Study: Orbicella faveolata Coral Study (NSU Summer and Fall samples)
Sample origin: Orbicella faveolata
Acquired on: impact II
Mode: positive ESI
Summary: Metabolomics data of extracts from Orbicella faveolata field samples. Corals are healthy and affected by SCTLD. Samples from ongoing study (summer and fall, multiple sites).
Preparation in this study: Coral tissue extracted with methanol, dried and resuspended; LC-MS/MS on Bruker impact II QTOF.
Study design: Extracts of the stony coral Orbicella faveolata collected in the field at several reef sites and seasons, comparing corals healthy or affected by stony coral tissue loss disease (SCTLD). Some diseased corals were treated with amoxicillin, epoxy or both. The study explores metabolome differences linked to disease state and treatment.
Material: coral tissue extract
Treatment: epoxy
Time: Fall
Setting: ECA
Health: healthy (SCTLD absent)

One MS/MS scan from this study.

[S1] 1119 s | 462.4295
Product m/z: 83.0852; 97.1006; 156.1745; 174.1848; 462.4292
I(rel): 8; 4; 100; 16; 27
annotation: C6H11+; C7H13+; C10H22N+; C10H24NO+; precursor
Annotation: Best ion formula, uncertain: C30H56NO2+. (p = 0.88)
